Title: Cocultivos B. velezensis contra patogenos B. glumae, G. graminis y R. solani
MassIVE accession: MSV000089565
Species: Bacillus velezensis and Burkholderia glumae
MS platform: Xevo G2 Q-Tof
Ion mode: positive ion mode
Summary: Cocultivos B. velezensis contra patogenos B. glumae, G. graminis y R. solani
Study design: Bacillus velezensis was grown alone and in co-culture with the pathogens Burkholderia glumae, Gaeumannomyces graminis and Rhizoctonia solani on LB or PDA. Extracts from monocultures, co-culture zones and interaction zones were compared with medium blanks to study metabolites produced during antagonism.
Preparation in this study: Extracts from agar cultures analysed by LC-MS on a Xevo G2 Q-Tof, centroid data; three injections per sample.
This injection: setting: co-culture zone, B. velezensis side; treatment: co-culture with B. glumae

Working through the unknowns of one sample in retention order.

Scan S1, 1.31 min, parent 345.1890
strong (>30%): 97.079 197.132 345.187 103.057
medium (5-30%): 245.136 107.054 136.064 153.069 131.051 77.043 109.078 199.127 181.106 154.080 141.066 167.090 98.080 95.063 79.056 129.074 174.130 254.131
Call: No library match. No confident formula. Fragments with one fitting formula: 141.066 C6H9N2O2+.

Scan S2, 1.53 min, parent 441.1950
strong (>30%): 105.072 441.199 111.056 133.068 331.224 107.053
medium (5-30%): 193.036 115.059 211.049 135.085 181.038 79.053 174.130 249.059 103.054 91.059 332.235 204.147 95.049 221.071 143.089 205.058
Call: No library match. No confident formula. Fragments with one fitting formula: 111.056 C5H7N2O+, 103.054 C8H7+.

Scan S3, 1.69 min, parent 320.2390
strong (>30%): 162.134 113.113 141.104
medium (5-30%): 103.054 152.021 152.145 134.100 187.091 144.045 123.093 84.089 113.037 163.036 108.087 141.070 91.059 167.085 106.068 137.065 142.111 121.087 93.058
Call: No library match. No confident formula. Fragments with one fitting formula: 141.070 C11H9+.

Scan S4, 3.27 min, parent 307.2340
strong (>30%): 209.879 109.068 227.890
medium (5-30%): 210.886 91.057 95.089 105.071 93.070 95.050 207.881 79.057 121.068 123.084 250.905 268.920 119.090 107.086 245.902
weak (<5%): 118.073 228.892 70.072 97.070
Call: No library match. No confident formula. Fragments with one fitting formula: 107.086 C8H11+, 105.071 C8H9+, 95.050 C6H7O+, 93.070 C7H9+.

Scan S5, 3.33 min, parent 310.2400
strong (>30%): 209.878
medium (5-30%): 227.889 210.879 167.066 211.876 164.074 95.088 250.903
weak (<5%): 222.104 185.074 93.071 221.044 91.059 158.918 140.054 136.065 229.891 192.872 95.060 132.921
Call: Best ion formula, uncertain: C18H32NO3+. The call may need more than this one scan. Some main peaks are unassigned, so the spectrum may be mixed.

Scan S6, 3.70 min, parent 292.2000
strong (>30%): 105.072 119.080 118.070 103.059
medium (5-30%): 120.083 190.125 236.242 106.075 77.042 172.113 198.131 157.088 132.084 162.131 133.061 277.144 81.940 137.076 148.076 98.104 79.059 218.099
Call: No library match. No confident formula.

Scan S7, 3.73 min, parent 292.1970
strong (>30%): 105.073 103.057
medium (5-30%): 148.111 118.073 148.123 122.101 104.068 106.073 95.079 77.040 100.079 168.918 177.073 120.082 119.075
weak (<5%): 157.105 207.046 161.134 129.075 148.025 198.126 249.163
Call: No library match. No confident formula. Fragments with one fitting formula: 77.040 C6H5+.

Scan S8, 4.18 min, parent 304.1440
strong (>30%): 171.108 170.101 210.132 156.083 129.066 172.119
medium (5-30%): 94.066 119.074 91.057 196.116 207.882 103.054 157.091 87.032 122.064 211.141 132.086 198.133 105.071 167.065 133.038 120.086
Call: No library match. No confident formula. Fragments with one fitting formula: 129.066 C5H9N2O2+, 105.071 C8H9+, 94.066 C6H8N+.

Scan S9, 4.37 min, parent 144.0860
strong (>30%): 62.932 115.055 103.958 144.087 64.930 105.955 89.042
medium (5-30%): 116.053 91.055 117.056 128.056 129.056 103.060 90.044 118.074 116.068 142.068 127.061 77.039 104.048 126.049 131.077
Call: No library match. No confident formula. Precursor loses C2H4 to 116.053.

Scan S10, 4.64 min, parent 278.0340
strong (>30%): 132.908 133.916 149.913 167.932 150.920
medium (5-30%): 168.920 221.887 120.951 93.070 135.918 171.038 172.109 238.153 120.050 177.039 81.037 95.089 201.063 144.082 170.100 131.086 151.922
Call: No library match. No confident formula. Fragments with one fitting formula: 93.070 C7H9+.

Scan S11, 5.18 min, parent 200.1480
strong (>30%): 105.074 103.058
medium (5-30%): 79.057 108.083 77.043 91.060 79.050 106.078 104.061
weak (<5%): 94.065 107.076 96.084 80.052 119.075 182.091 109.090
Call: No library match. Ranked ion formulas (unconfirmed): C11H22NS+ (45% of fragment height). If right, neutral C11H21NS, [M+H]+. If C11H22NS+: main product ions: 105.074 C5H13S+, 103.058 C5H11S+, 94.065 C6H8N+, 77.043 C3H9S+.

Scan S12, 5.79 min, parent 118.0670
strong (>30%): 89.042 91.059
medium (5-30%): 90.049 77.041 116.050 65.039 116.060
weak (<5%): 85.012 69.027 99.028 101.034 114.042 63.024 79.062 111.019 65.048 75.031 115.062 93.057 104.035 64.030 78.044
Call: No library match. No confident formula. Fragments with one fitting formula: 116.050 C8H6N+, 65.039 C5H5+.

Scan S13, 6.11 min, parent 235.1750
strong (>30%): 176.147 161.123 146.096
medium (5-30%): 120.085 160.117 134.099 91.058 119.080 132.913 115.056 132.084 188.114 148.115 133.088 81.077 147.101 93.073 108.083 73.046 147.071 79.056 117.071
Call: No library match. No confident formula.

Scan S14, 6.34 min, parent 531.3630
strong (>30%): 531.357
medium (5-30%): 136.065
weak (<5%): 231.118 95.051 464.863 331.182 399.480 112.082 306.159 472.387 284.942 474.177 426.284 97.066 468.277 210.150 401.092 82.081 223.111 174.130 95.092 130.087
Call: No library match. No confident formula. Fragments with one fitting formula: 174.130 C12H16N+, 97.066 C6H9O+.

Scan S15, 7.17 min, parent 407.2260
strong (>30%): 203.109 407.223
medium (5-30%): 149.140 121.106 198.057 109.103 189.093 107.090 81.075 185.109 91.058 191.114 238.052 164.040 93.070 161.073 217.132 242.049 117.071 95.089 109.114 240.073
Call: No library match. No confident formula. Fragments with one fitting formula: 149.140 C5H17N4O+, 117.071 C9H9+, 109.103 C8H13+, 93.070 C7H9+.

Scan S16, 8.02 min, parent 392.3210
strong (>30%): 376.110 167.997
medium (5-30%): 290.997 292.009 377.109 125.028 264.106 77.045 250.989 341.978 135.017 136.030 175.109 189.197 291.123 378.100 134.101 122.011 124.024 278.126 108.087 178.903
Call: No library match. No confident formula.

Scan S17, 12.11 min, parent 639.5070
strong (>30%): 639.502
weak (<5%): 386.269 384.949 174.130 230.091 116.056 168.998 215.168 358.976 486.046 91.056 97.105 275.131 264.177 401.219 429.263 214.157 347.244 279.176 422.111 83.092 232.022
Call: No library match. No confident formula.

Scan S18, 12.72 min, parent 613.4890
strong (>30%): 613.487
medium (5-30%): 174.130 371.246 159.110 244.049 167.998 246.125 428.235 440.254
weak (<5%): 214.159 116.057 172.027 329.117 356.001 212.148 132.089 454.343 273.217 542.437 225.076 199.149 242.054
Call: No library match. No confident formula. Fragments with one fitting formula: 174.130 C12H16N+.

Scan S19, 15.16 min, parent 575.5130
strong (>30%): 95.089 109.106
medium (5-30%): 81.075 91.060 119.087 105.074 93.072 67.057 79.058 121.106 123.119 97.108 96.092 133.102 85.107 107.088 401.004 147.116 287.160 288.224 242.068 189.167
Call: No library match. No confident formula. Fragments with one fitting formula: 133.102 C10H13+, 119.087 C9H11+.
